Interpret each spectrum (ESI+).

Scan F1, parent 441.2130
[97.0751,32] [C5H9N2+]  [98.0586,49] [C5H8NO+]  [99.0629,18]  [114.1018,17] [C5H12N3+]  [115.0847,52] [C5H11N2O+]  [131.0449,11] [C4H7N2O3+]  [140.0811,37] [C6H10N3O+]  [145.0652,12]  [157.1081,65] [C6H13N4O+]  [176.1065,12] [C11H14NO+]  [207.0775,11]  [218.1259,10] [C12H16N3O+]  [223.0725,46]  [225.0898,162] [C15H13O2+]  [226.0936,20]  [239.1075,10]  [251.0735,16]  [265.0889,11]  [267.1015,78] [C17H15O3+ loss of C6H14N4O2]  [283.0940,13] [C17H15O4+ loss of C6H14N4O]  [285.1114,74] [C17H17O4+ loss of C6H12N4O]  [286.1115,10]  [294.0805,12]  [311.0907,11] [C18H15O5+ loss of C5H14N4]  [382.1655,13] [C22H24NO5+ loss of CH5N3]  [424.1892,15]  [439.2033,20]  [441.2135,1000] [C23H29N4O5+ precursor]
Result: Ion C23H29N4O5+, likely [M+H]+ of C23H28N4O5; structure open. A better scan would help confirm this. It comes off at 185 s.

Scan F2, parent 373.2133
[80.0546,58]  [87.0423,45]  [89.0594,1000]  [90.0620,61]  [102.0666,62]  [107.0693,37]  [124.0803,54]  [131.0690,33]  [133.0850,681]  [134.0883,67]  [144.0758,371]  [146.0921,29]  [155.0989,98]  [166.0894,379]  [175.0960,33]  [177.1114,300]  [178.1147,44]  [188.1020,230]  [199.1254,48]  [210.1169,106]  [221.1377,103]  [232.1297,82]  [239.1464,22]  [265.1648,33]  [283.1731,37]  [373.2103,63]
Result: Reads as magnesium adduct ion (MgC11H33N4O8+). It comes off at 189 s.

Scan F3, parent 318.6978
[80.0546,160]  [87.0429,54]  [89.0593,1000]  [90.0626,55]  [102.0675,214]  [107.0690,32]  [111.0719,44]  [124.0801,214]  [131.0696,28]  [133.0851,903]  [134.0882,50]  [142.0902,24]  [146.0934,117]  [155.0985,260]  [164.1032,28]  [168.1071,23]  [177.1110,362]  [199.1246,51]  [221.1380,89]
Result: Fragments with one fitting formula: 89.0593 C4H9O2+, 87.0429 C4H7O2+. It comes off at 181 s.

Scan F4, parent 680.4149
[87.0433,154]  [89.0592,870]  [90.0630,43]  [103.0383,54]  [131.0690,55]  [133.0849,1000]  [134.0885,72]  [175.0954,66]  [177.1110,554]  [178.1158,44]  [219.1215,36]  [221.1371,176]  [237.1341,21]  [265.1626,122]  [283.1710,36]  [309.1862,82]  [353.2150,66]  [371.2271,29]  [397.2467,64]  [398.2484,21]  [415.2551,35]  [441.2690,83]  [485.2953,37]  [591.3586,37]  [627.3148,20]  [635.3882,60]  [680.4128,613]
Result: Fragments with one fitting formula: 103.0383 C4H7O3+, 89.0592 C4H9O2+, 87.0433 C4H7O2+. It comes off at 187 s.

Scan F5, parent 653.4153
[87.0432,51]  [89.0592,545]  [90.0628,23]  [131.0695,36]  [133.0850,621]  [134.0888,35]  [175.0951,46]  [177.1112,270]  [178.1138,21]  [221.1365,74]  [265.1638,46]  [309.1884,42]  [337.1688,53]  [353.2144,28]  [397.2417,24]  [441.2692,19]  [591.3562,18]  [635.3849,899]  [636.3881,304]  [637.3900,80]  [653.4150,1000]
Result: Fragments with one fitting formula: 89.0592 C4H9O2+, 87.0432 C4H7O2+. It comes off at 182 s.

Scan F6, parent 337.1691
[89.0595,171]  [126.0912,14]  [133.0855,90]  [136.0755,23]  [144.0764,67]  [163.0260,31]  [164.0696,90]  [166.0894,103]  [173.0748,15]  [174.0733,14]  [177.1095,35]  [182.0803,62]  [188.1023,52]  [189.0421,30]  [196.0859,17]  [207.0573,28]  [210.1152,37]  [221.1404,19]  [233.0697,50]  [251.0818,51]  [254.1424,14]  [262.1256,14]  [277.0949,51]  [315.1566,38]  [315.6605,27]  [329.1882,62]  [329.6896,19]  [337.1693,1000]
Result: Fragments with one fitting formula: 136.0755 C8H10NO+, 126.0912 C7H12NO+, 89.0595 C4H9O2+. It comes off at 183 s.

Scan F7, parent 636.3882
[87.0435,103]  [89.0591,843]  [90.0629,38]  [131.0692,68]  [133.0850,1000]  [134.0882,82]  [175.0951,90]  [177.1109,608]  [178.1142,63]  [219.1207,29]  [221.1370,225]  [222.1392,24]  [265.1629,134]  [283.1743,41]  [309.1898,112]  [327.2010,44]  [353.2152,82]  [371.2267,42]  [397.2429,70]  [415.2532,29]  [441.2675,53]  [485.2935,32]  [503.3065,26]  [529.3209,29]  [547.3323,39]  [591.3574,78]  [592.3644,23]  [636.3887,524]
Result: Fragments with one fitting formula: 89.0591 C4H9O2+, 87.0435 C4H7O2+. It comes off at 182 s.

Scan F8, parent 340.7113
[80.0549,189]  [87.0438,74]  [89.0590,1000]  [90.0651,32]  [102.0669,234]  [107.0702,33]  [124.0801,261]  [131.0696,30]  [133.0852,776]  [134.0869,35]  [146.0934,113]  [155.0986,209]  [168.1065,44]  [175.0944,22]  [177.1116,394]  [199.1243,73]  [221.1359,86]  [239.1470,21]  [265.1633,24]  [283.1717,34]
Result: Fragments with one fitting formula: 89.0590 C4H9O2+, 87.0438 C4H7O2+. It comes off at 188 s.

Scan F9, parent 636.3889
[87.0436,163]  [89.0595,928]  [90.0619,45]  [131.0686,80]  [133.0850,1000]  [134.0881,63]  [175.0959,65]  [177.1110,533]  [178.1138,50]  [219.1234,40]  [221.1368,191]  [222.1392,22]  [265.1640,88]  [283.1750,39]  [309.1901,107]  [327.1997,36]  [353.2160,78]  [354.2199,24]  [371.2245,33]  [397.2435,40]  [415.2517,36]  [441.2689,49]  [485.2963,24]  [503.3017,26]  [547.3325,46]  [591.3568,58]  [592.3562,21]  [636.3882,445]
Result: Fragments with one fitting formula: 89.0595 C4H9O2+, 87.0436 C4H7O2+. It comes off at 183 s.

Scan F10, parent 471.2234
[98.0591,23] [C5H8NO+]  [114.1015,17] [C5H12N3+]  [115.0860,38] [C5H11N2O+]  [140.0802,13] [C6H10N3O+]  [157.1072,208] [C6H13N4O+]  [158.1116,12]  [161.0607,8]  [176.1057,15] [C11H14NO+]  [177.0716,9]  [195.0778,14]  [223.0750,58] [C15H11O2+]  [224.0750,9]  [225.0937,11]  [237.0923,10]  [253.0870,36] [C19H11N+•]  [254.0870,12]  [255.1012,199] [C16H15O3+]  [256.1023,25]  [269.1102,9] [C12H17N2O5+]  [295.0961,19] [C18H15O4+ loss of C6H16N4O2]  [297.1093,100] [C18H17O4+ loss of C6H14N4O2]  [298.1129,15]  [313.1055,13] [C18H17O5+ loss of C6H14N4O]  [315.1220,81] [C18H19O5+ loss of C6H12N4O]  [316.1246,14]  [341.0963,19]  [412.1757,14] [C23H26NO6+ loss of CH5N3]  [471.2230,1000] [C24H31N4O6+ precursor]
Result: Best ion formula, uncertain: C24H31N4O6+. A better scan would help confirm this. It comes off at 184 s.

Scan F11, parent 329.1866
[87.0440,49] [C4H7O2+]  [89.0593,1000]  [90.0614,39]  [102.0652,20]  [107.0685,28]  [124.0810,27]  [133.0846,473]  [134.0883,42]  [144.0764,476]  [155.0975,30]  [166.0891,385]  [173.0771,41]  [175.0951,40]  [177.1105,265]  [178.1164,53]  [188.1015,226]  [193.0630,24]  [210.1163,85]  [217.1056,22]  [221.1386,82]  [222.1408,21]  [232.1263,21]  [254.1428,21]  [283.1723,42]
Result: Best ion formula, uncertain: C19H25N2O3+. A better scan would help confirm this. It comes off at 182 s.

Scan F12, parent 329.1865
[80.0566,41]  [87.0420,43]  [89.0591,1000]  [90.0620,98]  [107.0696,27]  [122.0629,33]  [131.0708,30]  [133.0845,624]  [134.0883,59]  [144.0762,531]  [145.0835,25]  [155.0979,27]  [166.0893,453]  [173.0790,25]  [175.0952,61]  [177.1097,291]  [178.1149,65]  [179.1275,27]  [181.0668,25]  [188.1033,297]  [210.1152,126] [C14H14N2+•]  [221.1372,74]  [222.1426,40]  [232.1254,36]  [254.1418,22]  [283.1782,85] [C18H23N2O+ loss of CH2O2]  [319.1975,22]  [329.1823,80] [C19H25N2O3+ precursor]
Result: Best ion formula, uncertain: C19H25N2O3+. A better scan would help confirm this. It comes off at 183 s.

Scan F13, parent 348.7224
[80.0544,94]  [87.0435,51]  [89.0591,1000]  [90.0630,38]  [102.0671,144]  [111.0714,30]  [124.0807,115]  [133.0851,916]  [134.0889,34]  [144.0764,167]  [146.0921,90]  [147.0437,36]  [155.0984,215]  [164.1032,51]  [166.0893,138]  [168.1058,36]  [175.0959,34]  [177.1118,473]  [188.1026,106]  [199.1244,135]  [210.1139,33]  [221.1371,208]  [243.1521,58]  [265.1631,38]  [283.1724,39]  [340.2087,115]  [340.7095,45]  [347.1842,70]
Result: Fragments with one fitting formula: 89.0591 C4H9O2+, 87.0435 C4H7O2+. It comes off at 186 s.

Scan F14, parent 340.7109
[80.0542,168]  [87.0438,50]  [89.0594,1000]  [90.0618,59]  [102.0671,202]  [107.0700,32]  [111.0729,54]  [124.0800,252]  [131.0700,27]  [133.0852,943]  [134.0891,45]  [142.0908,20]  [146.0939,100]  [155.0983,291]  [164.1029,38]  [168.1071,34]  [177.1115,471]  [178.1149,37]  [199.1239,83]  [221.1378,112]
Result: Fragments with one fitting formula: 89.0594 C4H9O2+, 87.0438 C4H7O2+. It comes off at 186 s.

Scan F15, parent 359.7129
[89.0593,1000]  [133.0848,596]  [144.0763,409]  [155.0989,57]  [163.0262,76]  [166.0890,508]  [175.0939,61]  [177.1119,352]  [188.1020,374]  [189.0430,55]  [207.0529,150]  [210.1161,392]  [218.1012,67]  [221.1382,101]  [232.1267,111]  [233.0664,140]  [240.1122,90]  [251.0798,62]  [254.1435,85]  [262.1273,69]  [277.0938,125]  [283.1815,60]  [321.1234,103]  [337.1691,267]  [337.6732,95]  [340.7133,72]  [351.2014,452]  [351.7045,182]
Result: Fragments with one fitting formula: 89.0593 C4H9O2+. It comes off at 186 s.

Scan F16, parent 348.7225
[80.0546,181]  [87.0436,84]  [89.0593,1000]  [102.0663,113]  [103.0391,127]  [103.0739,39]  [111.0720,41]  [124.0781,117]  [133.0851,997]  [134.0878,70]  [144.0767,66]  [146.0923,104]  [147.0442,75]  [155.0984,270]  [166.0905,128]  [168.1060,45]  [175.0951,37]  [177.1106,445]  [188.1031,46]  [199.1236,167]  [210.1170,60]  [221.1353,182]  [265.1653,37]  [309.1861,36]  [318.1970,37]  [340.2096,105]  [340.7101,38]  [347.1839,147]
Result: Fragments with one fitting formula: 103.0391 C4H7O3+, 89.0593 C4H9O2+, 87.0436 C4H7O2+. It comes off at 187 s.

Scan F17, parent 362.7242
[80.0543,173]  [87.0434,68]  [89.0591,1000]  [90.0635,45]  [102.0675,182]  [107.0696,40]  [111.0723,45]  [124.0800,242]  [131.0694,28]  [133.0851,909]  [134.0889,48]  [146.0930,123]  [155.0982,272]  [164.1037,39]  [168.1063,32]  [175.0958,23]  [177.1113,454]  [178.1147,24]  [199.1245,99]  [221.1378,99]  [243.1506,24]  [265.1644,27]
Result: Fragments with one fitting formula: 89.0591 C4H9O2+, 87.0434 C4H7O2+. It comes off at 189 s.

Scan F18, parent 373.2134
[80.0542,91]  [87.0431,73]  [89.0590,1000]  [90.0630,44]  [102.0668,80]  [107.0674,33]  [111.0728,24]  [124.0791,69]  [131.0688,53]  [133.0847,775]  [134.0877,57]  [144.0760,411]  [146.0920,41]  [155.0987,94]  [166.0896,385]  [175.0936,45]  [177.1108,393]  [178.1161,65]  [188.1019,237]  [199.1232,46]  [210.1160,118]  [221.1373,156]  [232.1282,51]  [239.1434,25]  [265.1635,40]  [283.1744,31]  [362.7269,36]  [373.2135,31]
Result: Reads as magnesium adduct ion (MgC11H33N4O8+). It comes off at 188 s.

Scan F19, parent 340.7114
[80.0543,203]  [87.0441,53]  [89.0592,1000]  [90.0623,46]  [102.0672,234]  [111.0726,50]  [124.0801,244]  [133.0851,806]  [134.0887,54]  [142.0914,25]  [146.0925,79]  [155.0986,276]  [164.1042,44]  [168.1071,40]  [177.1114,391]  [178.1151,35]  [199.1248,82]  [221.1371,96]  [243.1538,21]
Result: Fragments with one fitting formula: 89.0592 C4H9O2+, 87.0441 C4H7O2+. It comes off at 185 s.

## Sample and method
Source: Homo sapiens
Instrument: maXis
Study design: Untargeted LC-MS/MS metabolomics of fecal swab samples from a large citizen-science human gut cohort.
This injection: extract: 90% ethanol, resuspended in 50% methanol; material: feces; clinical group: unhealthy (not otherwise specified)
Data set: AmericanGut3K dataset
